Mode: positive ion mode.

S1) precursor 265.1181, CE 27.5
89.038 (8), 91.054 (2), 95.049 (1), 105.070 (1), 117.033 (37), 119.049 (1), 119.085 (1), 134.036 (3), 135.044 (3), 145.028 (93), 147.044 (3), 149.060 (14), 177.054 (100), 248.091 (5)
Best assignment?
Likely formula C13H16N2O4 ([M+H]+, ion C13H17N2O4+). Estimated probability 0.85.
Ranked candidates: COc1cc(C=CC(=O)NCCC(N)=O)ccc1O as [M+H]+ (in silico), p=14%; 2-cyanoethyl (E)-3-(4-hydroxy-3-methoxyphenyl)prop-2-enoate, COc1cc(C=CC(=O)OCCC#N)ccc1O as [M+NH4]+, p=6%; other, p=80%
Fragment ions: 248.091 = C13H14NO4+ loss of NH3; 177.054 = C10H9O3+ loss of C3H8N2O; 149.060 = C9H9O2+ loss of C4H8N2O2; 145.028 = C9H5O2+ loss of C4H12N2O2; 117.033 = C8H5O+ loss of C5H12N2O3; 89.038 = C7H5+ loss of C6H12N2O4

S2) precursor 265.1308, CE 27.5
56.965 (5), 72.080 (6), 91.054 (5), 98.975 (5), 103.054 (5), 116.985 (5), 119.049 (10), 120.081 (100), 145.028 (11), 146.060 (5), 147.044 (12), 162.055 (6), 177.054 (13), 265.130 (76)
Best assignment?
By mass alone: 120.081 C8H10N+, 91.054 C7H7+, 72.080 C4H10N+.

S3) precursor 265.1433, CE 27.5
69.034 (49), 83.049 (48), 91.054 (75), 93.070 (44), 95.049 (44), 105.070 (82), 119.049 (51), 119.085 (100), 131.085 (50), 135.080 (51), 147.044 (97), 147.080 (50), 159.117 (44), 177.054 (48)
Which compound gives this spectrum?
Precursor loses C6H10O4 to 119.085. By mass alone: 159.117 C12H15+, 135.080 C9H11O+, 131.085 C10H11+, 119.085 C9H11+, 105.070 C8H9+, 95.049 C6H7O+, 93.070 C7H9+, 91.054 C7H7+, 83.049 C5H7O+, 69.034 C4H5O+.

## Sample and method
Source given for the study: Zea mays
MS platform: Q Exactive
Data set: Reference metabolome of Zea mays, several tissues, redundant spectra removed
